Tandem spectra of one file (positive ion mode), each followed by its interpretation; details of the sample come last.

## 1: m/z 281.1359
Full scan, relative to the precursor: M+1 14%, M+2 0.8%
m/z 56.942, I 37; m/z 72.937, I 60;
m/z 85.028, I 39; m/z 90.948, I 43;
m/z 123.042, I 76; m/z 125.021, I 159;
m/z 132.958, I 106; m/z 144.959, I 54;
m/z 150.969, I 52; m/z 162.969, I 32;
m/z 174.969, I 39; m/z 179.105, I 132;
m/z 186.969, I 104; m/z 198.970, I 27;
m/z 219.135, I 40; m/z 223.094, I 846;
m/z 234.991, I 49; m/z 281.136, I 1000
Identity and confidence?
Likely formula C13H22O5 ([M+Na]+, ion C13H22NaO5+). It comes off at 4.4 min. Collision energy 60.
Peaks:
- 281.136 C13H22NaO5+ precursor
- 223.094 C10H16NaO4+ (loss of C3H6O)
- 219.135 C12H20NaO2+ (loss of CH2O3)
- 179.105 C9H16NaO2+ (loss of C4H6O3)
- 125.021 C4H6NaO3+ (loss of C9H16O2)
- 123.042 C5H8NaO2+ (loss of C8H14O3)
- 85.028 C4H5O2+ (loss of C9H17NaO3)

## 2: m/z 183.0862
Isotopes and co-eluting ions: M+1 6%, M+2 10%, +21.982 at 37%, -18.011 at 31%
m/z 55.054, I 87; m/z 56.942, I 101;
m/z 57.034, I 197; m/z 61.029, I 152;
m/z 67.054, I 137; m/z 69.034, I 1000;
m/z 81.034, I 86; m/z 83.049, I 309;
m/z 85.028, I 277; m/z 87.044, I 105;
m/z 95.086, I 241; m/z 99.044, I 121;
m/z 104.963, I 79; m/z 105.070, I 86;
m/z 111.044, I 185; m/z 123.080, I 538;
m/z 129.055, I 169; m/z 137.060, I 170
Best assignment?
Likely Mannitol, OCC(O)C(O)C(O)C(O)CO or a close isomer (C6H14O6, [M+H]+). It comes off at 4.4 min. Collision energy 60.
Peaks:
- 129.055 C6H9O3+ (loss of 3 H2O)
- 111.044 C6H7O2+ (loss of H8O4)
- 99.044 C5H7O2+ (loss of CH8O4)
- 87.044 C4H7O2+ (loss of C2H8O4)
- 85.028 C4H5O2+ (loss of C2H10O4)
- 83.049 C5H7O+ (loss of CH8O5)
- 81.034 C5H5O+ (loss of CH10O5)
- 69.034 C4H5O+ (loss of C2H10O5)
- 67.054 C5H7+ (loss of CH8O6)
- 61.029 C2H5O2+ (loss of C4H10O4)
- 57.034 C3H5O+ (loss of C3H10O5)
- 55.054 C4H7+ (loss of C2H8O6)
Chance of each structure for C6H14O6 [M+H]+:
- 0.78 Mannitol, OCC(O)C(O)C(O)C(O)CO
- 0.22 not listed

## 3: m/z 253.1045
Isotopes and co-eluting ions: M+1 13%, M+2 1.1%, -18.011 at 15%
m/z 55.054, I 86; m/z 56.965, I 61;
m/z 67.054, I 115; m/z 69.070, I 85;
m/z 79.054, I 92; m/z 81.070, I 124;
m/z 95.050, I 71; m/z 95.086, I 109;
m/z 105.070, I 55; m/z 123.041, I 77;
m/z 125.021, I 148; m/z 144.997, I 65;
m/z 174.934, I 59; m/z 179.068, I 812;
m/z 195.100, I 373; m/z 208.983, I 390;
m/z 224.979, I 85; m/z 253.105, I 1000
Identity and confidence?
Likely formula C11H18O5 ([M+Na]+, ion C11H18NaO5+). It comes off at 4.4 min. Collision energy 60.
Peaks:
- 253.105 C11H18NaO5+ precursor
- 195.100 C9H16NaO3+ (loss of C2H2O2)
- 179.068 C8H12NaO3+ (loss of C3H6O2)
- 125.021 C4H6NaO3+ (loss of C7H12O2)
- 123.041 C5H8NaO2+ (loss of C6H10O3)
- 105.070 C8H9+ (loss of C3H9NaO5)
- 95.086 C7H11+ (loss of C4H7NaO5)
- 95.050 C6H7O+ (loss of C5H11NaO4)
- 81.070 C6H9+ (loss of C5H9NaO5)
- 79.054 C6H7+ (loss of C5H11NaO5)
- 69.070 C5H9+ (loss of C6H9NaO5)
- 67.054 C5H7+ (loss of C6H11NaO5)
- 55.054 C4H7+ (loss of C7H11NaO5)

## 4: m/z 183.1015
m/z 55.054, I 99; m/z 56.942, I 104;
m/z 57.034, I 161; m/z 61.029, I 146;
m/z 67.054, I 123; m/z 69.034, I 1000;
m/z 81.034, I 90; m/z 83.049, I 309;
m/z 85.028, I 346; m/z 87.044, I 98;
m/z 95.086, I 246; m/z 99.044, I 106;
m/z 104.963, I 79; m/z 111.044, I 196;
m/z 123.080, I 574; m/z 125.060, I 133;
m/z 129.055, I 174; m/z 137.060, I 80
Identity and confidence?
Likely formula C10H14O3 ([M+H]+, ion C10H15O3+). The spectrum may be mixed. It comes off at 4.4 min. Collision energy 60.
Peaks:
- 137.060 C8H9O2+ (loss of C2H6O)
- 129.055 C6H9O3+ (loss of C4H6)
- 125.060 C7H9O2+ (loss of C3H6O)
- 123.080 C8H11O+ (loss of C2H4O2)
- 111.044 C6H7O2+ (loss of C4H8O)
- 99.044 C5H7O2+ (loss of C5H8O)
- 95.086 C7H11+ (loss of C3H4O3)
- 87.044 C4H7O2+ (loss of C6H8O)
- 85.028 C4H5O2+ (loss of C6H10O)
- 83.049 C5H7O+ (loss of C5H8O2)
- 81.034 C5H5O+ (loss of C5H10O2)
- 69.034 C4H5O+ (loss of C6H10O2)
- 67.054 C5H7+ (loss of C5H8O3)
- 61.029 C2H5O2+ (loss of C8H10O)
- 57.034 C3H5O+ (loss of C7H10O2)
- 55.054 C4H7+ (loss of C6H8O3)

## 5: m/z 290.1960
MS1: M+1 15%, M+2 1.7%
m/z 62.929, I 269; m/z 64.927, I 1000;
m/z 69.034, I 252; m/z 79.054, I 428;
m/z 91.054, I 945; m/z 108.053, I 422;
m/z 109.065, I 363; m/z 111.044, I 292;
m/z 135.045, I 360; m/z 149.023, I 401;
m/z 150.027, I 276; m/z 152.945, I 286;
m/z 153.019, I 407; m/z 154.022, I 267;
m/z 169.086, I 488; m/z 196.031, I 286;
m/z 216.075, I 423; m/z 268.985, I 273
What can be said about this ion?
Low-mass fragments fit 79.054 C6H7+, 69.034 C4H5O+. No formula scored well. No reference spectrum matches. It comes off at 4.4 min. Collision energy 60.

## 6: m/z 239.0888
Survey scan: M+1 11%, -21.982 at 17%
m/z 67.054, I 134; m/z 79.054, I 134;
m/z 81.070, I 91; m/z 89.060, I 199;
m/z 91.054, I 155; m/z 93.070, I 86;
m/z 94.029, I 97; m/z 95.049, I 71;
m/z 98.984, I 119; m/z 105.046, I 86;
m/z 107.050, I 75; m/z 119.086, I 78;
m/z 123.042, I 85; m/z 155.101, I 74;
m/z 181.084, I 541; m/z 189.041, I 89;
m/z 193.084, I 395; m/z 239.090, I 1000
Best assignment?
Ion formula probably C10H16NaO5+. It comes off at 4.4 min. Collision energy 60.
Peaks:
- 239.090 C10H16NaO5+ precursor
- 193.084 C9H14NaO3+ (loss of CH2O2)
- 181.084 C8H14NaO3+ (loss of C2H2O2)
- 123.042 C5H8NaO2+ (loss of C5H8O3)
- 119.086 C9H11+ (loss of CH5NaO5)
- 107.050 C7H7O+ (loss of C3H9NaO4)
- 95.049 C6H7O+ (loss of C4H9NaO4)
- 93.070 C7H9+ (loss of C3H7NaO5)
- 91.054 C7H7+ (loss of C3H9NaO5)
- 89.060 C4H9O2+ (loss of C6H7NaO3)
- 81.070 C6H9+ (loss of C4H7NaO5)
- 79.054 C6H7+ (loss of C4H9NaO5)
- 67.054 C5H7+ (loss of C5H9NaO5)

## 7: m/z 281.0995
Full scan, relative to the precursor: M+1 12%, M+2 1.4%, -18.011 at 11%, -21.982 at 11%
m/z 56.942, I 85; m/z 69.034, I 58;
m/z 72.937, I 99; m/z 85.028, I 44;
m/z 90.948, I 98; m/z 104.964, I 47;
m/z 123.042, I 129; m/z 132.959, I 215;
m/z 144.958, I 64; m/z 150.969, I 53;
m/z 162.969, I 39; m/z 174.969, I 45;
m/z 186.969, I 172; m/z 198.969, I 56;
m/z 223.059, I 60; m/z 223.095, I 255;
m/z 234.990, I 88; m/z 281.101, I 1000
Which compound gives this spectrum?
Likely formula C12H18O6 ([M+Na]+, ion C12H18NaO6+). It comes off at 4.5 min. Collision energy 60.

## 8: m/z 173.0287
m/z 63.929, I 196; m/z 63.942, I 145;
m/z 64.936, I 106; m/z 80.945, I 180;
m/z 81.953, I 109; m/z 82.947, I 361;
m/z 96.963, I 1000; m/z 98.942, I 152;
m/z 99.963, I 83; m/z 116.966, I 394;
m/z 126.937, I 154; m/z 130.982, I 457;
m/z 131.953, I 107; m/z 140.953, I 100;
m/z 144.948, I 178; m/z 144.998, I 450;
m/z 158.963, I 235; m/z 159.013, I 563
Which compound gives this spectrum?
Likely inorganic or metal-containing ion. The spectrum may be mixed. It comes off at 4.5 min. Collision energy 60.

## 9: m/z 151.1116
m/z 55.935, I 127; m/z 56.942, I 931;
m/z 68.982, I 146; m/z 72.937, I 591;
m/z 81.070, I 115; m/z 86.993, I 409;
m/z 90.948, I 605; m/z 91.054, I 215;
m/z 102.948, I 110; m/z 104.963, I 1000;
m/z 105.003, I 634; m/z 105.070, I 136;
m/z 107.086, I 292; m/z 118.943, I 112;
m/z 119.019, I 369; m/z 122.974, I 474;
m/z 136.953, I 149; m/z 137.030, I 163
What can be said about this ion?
The ion is C10H15O+. Much of the strong signal is not assigned to this ion. The spectrum may be mixed. It comes off at 4.6 min. Collision energy 60.

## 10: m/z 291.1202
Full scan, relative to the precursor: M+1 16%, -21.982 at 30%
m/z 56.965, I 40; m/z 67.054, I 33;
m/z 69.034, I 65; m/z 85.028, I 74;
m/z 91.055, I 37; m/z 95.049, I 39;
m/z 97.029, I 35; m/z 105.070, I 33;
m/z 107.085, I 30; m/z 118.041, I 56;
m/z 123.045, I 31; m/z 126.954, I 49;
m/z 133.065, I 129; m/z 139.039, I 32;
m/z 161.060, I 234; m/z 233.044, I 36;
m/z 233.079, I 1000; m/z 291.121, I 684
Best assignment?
Likely formula C14H20O5 ([M+Na]+, ion C14H20NaO5+). It comes off at 4.6 min. Collision energy 60.
Peaks:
- 291.121 C14H20NaO5+ precursor
- 233.079 C11H14NaO4+ (loss of C3H6O)
- 161.060 C10H9O2+ (loss of C4H11NaO3)
- 133.065 C9H9O+ (loss of C5H11NaO4)
- 85.028 C4H5O2+
- 69.034 C4H5O+

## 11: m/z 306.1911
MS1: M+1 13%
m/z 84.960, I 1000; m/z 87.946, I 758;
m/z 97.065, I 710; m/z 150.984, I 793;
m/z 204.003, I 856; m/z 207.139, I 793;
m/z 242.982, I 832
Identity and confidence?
The ion is C14H28NO6+. A better scan would help confirm this. Much of the strong signal is not assigned to this ion. It comes off at 4.6 min. Collision energy 60.

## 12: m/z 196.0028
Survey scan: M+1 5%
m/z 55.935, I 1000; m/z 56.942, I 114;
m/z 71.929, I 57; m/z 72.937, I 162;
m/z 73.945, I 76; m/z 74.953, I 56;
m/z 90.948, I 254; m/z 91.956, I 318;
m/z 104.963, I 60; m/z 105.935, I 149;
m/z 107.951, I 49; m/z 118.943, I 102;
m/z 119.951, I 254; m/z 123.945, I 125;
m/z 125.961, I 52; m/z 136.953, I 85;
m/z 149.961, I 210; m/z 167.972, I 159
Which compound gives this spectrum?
Likely inorganic or metal-containing ion. It comes off at 4.6 min. Collision energy 60.

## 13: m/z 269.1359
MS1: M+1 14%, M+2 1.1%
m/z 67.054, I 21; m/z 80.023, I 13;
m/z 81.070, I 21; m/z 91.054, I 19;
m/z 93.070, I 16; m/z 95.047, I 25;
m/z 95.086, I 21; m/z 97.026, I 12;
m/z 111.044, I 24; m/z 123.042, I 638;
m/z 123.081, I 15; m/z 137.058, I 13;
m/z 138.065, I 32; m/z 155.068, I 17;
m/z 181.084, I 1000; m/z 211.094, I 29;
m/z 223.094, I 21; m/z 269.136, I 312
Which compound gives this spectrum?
Ion formula probably C12H22NaO5+. It comes off at 4.6 min. Collision energy 60.
Peaks:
- 269.136 C12H22NaO5+ precursor
- 181.084 C8H14NaO3+ (loss of C4H8O2)
- 123.042 C5H8NaO2+ (loss of C7H14O3)

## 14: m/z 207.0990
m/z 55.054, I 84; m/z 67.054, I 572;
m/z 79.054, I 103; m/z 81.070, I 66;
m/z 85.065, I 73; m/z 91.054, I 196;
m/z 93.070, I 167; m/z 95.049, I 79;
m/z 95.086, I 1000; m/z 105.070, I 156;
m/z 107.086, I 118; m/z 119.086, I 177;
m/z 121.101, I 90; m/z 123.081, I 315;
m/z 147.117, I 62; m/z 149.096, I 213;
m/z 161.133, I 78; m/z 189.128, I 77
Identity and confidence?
Ion formula probably C10H16NaO3+. A better scan would help confirm this. The spectrum may be mixed. It comes off at 4.6 min. Collision energy 60.
Peaks:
- 149.096 C10H13O+ (loss of H3NaO2)
- 123.081 C8H11O+ (loss of C2H5NaO2)
- 121.101 C9H13+ (loss of CH3NaO3)
- 119.086 C9H11+ (loss of CH5NaO3)
- 107.086 C8H11+ (loss of C2H5NaO3)
- 105.070 C8H9+ (loss of C2H7NaO3)
- 95.086 C7H11+ (loss of C3H5NaO3)
- 95.049 C6H7O+ (loss of C4H9NaO2)
- 93.070 C7H9+ (loss of C3H7NaO3)
- 91.054 C7H7+ (loss of C3H9NaO3)
- 85.065 C5H9O+ (loss of C5H7NaO2)
- 81.070 C6H9+ (loss of C4H7NaO3)
- 79.054 C6H7+ (loss of C4H9NaO3)
- 67.054 C5H7+ (loss of C5H9NaO3)
- 55.054 C4H7+ (loss of C6H9NaO3)

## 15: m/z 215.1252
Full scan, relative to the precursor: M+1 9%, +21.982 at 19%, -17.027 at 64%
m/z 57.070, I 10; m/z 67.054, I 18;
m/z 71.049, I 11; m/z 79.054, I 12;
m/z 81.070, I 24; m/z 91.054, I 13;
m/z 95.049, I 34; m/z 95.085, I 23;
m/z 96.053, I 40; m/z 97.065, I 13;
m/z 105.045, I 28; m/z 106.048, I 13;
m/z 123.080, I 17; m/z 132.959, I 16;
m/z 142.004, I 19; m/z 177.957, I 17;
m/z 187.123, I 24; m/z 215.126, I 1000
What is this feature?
Low-mass fragments fit 105.045 C6H5N2+, 57.070 C4H9+. No formula scored well. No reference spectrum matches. It comes off at 4.6 min. Collision energy 60.

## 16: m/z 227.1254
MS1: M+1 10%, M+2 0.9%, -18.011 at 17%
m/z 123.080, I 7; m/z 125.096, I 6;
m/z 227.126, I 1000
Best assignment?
Likely formula C10H20O4 ([M+Na]+, ion C10H20NaO4+). A better scan would help confirm this. It comes off at 4.7 min. Collision energy 60.
Peaks:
- 227.126 C10H20NaO4+ precursor
- 125.096 C8H13O+ (loss of C2H7NaO3)
- 123.080 C8H11O+ (loss of C2H9NaO3)

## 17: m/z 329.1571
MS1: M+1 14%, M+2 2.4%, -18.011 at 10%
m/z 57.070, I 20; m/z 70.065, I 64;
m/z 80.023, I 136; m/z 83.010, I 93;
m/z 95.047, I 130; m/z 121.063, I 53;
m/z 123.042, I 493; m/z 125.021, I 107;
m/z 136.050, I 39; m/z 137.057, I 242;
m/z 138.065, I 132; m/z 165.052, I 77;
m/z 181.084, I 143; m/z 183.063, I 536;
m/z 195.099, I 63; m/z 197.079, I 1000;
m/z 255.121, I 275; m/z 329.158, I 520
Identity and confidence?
Likely formula C14H26O7 ([M+Na]+, ion C14H26NaO7+). It comes off at 4.7 min. Collision energy 60.
Peaks:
- 329.158 C14H26NaO7+ precursor
- 255.121 C11H20NaO5+ (loss of C3H6O2)
- 197.079 C8H14NaO4+ (loss of C6H12O3)
- 195.099 C9H16NaO3+ (loss of C5H10O4)
- 183.063 C7H12NaO4+ (loss of C7H14O3)
- 181.084 C8H14NaO3+ (loss of C6H12O4)
- 165.052 C7H10NaO3+ (loss of C7H16O4)
- 137.057 C6H10NaO2+ (loss of C8H16O5)
- 125.021 C4H6NaO3+
- 123.042 C5H8NaO2+
- 121.063 C6H10NaO+
- 95.047 C4H8NaO+
- 83.010 C2H4NaO2+

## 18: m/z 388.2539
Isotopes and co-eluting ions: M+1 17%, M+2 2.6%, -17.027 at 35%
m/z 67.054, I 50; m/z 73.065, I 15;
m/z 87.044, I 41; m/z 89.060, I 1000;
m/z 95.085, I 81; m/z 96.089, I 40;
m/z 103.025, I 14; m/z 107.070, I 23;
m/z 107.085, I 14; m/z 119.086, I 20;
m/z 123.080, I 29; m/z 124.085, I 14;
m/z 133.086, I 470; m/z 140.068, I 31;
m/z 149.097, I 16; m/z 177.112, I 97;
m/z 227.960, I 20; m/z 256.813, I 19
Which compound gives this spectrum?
Likely Octaethylene glycol, OCCOCCOCCOCCOCCOCCOCCOCCO (C16H34O9, [M+NH4]+). Class: Organooxygen compounds. It comes off at 4.7 min. Collision energy 60.
Peaks:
- 177.112 C8H17O4+
- 133.086 C6H13O3+
- 95.085 C7H11+
- 89.060 C4H9O2+
- 87.044 C4H7O2+
- 67.054 C5H7+
Chance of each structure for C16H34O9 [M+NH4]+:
- 0.90 Octaethylene glycol, OCCOCCOCCOCCOCCOCCOCCOCCO
- 0.10 not listed

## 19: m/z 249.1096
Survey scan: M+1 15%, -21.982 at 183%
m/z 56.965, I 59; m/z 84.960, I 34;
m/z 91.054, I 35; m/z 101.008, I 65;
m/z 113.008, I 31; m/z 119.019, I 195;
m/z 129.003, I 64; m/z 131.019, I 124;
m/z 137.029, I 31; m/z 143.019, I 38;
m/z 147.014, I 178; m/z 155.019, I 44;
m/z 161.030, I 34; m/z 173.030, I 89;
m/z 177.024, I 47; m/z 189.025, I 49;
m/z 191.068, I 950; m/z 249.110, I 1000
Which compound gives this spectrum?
Likely formula C12H18O4 ([M+Na]+, ion C12H18NaO4+). It comes off at 4.7 min. Collision energy 60.
Peaks:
- 249.110 C12H18NaO4+ precursor
- 191.068 C9H12NaO3+ (loss of C3H6O)
Chance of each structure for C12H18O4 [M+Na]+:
- 0.11 CC(=O)CC1CCC2OC3COCC2(C3)O1
- 0.07 CC1(C)OC2CC3CC(=O)OC3CC2(C)O1
- 0.05 CC1(C)OC2C(O1)C1(C)CC(=O)CC2(C)O1
- 0.04 CC1(C)OC2C=CC3OC(C)(C)OC3C2O1
- 0.73 not listed

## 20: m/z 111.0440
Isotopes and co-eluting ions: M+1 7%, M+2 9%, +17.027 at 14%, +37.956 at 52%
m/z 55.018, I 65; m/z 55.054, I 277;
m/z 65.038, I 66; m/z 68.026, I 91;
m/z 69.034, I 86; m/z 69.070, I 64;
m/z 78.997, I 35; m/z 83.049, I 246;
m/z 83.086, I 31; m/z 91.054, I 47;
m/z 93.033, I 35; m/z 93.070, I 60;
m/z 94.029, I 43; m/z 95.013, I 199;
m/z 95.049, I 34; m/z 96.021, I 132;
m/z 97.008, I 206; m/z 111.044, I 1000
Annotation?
Likely formula C6H6O2 ([M+H]+, ion C6H7O2+). It comes off at 4.7 min. Collision energy 60.
Peaks:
- 111.044 C6H7O2+ precursor
- 96.021 C5H4O2+•
- 95.013 C5H3O2+ (loss of CH4)
- 93.033 C6H5O+ (loss of H2O)
- 83.049 C5H7O+ (loss of CO)
- 69.034 C4H5O+ (loss of C2H2O)
- 65.038 C5H5+ (loss of CH2O2)
- 55.054 C4H7+ (loss of C2O2)
- 55.018 C3H3O+ (loss of C3H4O)
Chance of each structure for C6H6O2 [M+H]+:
- 0.06 2-Acetylfuran, CC(=O)c1ccco1
- 0.06 Hydroquinone, Oc1ccc(O)cc1
- 0.06 Resorcinol, Oc1cccc(O)c1
- 0.04 Catechol, Oc1ccccc1O
- 0.78 not listed

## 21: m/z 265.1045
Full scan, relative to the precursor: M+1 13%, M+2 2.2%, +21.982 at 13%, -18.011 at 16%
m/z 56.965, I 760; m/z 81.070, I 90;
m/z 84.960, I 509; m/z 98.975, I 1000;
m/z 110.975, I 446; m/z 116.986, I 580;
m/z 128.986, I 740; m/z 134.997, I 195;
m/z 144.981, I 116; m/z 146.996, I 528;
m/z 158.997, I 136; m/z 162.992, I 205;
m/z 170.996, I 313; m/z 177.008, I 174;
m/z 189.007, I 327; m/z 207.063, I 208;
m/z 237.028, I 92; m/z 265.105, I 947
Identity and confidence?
Ion formula probably C12H18NaO5+. Another ion of the same compound would help confirm this. Much of the strong signal is not assigned to this ion. It comes off at 4.7 min. Collision energy 60.

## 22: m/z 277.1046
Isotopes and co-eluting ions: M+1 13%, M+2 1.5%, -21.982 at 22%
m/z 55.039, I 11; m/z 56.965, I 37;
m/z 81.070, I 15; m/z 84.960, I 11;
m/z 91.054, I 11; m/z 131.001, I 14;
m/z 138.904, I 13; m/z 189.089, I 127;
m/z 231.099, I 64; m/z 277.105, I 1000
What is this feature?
Likely formula C13H18O5 ([M+Na]+, ion C13H18NaO5+). It comes off at 4.7 min. Collision energy 60.
Peaks:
- 277.105 C13H18NaO5+ precursor
- 231.099 C12H16NaO3+ (loss of CH2O2)
- 189.089 C10H14NaO2+ (loss of C3H4O3)
- 91.054 C7H7+ (loss of C6H11NaO5)
- 81.070 C6H9+ (loss of C7H9NaO5)
Chance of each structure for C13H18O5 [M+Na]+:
- 0.05 CC12CCC3CCCC4CC(=O)OC(O1)C34OO2
- 0.05 CC1OC(C)(C(=O)O)OC1C=CC=CC=CCO (in silico)
- 0.90 not listed

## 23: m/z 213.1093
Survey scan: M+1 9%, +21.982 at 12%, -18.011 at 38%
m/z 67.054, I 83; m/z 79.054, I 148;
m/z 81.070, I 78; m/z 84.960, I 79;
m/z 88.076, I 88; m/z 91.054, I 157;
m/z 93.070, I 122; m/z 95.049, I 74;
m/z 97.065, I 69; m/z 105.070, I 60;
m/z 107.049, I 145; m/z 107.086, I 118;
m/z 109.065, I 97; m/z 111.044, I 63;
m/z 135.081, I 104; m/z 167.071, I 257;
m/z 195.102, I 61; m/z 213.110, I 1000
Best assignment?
Low-mass fragments fit 167.071 C9H11O3+, 88.076 C4H10NO+. No formula scored well. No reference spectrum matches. It comes off at 4.8 min. Collision energy 60.

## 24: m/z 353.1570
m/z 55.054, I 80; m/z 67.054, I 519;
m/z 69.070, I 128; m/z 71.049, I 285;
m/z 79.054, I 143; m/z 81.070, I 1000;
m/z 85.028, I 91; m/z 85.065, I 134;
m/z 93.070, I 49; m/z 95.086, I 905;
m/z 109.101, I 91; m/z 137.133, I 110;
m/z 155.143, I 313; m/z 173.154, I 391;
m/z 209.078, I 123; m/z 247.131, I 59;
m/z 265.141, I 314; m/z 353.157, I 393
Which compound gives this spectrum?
Ion formula probably C16H26NaO7+. This spectrum alone may not be enough to confirm it. The spectrum may be mixed. It comes off at 4.8 min. Collision energy 60.
Peaks:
- 353.157 C16H26NaO7+ precursor
- 265.141 C13H22NaO4+ (loss of C3H4O3)
- 247.131 C13H20NaO3+ (loss of C3H6O4)
- 209.078 C9H14NaO4+ (loss of C7H12O3)
- 173.154 C10H21O2+ (loss of C6H5NaO5)
- 155.143 C10H19O+ (loss of C6H7NaO6)
- 137.133 C10H17+
- 109.101 C8H13+
- 95.086 C7H11+
- 93.070 C7H9+
- 85.065 C5H9O+
- 85.028 C4H5O2+
- 81.070 C6H9+
- 79.054 C6H7+
- 71.049 C4H7O+
- 69.070 C5H9+
- 67.054 C5H7+
- 55.054 C4H7+

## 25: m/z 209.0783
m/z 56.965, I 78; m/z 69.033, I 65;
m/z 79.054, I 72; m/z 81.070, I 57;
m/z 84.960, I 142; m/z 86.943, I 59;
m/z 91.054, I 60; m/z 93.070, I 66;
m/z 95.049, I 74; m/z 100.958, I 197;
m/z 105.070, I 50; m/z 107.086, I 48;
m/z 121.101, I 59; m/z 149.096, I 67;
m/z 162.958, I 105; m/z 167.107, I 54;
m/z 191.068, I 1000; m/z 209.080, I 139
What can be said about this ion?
Ion formula probably C9H14NaO4+. This spectrum alone may not be enough to confirm it. The spectrum may be mixed. It comes off at 4.8 min. Collision energy 60.
Peaks:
- 209.080 C9H14NaO4+ precursor
- 191.068 C9H12NaO3+ (loss of H2O)
- 107.086 C8H11+ (loss of CH3NaO4)
- 105.070 C8H9+ (loss of CH5NaO4)
- 95.049 C6H7O+ (loss of C3H7NaO3)
- 93.070 C7H9+ (loss of C2H5NaO4)
- 91.054 C7H7+ (loss of C2H7NaO4)
- 81.070 C6H9+ (loss of C3H5NaO4)
- 79.054 C6H7+ (loss of C3H7NaO4)
- 69.033 C4H5O+ (loss of C5H9NaO3)

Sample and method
Source: Cormus domestica
Instrument: Thermo Q Exactive Orbitrap
Material: fruit
Method: positive mode, data-dependent top5 MS2
Extract: ethanol:water 4:1
Time: T3 (ripening stage 3)
Sample: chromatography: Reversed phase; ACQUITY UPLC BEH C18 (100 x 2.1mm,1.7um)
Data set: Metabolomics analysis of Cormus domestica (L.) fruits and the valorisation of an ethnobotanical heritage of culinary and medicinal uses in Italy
